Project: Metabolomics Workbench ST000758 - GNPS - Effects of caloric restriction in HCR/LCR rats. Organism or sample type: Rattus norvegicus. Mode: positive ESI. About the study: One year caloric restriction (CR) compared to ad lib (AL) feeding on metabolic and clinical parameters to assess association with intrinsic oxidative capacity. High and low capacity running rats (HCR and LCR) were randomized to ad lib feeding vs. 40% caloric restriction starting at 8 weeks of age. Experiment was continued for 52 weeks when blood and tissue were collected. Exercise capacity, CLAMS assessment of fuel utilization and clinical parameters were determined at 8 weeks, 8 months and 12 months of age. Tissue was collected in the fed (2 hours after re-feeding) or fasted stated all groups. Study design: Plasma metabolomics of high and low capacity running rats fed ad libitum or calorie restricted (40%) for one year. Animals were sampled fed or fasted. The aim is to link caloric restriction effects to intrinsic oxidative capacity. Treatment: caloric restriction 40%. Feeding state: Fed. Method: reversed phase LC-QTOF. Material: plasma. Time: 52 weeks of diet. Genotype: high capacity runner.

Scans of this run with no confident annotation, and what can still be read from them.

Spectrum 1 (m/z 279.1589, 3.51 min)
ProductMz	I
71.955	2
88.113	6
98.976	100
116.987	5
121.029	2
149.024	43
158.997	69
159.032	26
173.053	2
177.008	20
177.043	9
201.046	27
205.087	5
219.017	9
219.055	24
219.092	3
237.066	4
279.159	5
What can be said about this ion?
Probably not a sample metabolite as such: calcium adduct ion, CaC10H27N2O4+.

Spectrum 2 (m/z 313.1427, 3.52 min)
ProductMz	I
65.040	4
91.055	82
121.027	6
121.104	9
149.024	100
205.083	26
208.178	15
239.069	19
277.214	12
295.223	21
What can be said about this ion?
Likely Benzyl butyl phthalate, CCCCOC(=O)c1ccccc1C(=O)OCc1ccccc1 or a close isomer (C19H20O4, [M+H]+). This scan alone may not settle the call.
Ranked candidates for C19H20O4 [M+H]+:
  Benzyl butyl phthalate, CCCCOC(=O)c1ccccc1C(=O)OCc1ccccc1: 0.85
  something else: 0.15

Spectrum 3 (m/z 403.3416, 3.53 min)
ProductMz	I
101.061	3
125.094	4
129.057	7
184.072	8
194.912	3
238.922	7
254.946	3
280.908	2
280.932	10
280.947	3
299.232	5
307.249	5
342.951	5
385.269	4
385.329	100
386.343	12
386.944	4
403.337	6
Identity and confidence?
Tentative composition C23H47O5+. This scan alone may not settle the call.

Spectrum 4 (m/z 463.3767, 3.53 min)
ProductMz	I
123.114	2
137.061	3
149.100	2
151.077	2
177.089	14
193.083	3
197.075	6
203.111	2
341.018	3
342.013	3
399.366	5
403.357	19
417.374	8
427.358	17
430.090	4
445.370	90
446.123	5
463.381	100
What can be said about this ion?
Tentative composition C29H51O4+. This scan alone may not settle the call.

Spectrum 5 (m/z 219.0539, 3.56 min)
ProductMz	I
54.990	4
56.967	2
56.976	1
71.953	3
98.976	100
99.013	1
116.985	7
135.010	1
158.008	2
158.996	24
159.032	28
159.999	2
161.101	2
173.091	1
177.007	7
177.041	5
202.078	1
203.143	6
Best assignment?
Reads as metal adduct ion.

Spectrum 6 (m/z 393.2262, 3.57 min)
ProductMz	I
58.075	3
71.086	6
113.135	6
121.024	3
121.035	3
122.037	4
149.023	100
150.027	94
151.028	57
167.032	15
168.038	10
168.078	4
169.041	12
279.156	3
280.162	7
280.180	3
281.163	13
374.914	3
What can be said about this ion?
Tentative composition C22H33O6+. The call may need more than this one scan. Much of the strong signal is not assigned to this ion.

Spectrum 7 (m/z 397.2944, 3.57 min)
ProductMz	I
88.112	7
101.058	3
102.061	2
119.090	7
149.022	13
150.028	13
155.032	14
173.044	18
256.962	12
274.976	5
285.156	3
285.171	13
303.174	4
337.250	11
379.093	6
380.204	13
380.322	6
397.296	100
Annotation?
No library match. No formula scored well. Fragments with one fitting formula: 88.112 C5H14N+.

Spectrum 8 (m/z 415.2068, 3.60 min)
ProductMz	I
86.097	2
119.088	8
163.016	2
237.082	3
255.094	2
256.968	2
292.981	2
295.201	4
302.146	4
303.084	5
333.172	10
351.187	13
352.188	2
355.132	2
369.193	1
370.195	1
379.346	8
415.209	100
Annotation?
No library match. No formula scored well. Fragments with one fitting formula: 86.097 C5H12N+. Possible markers: 86.097 (leucine or isoleucine immonium).
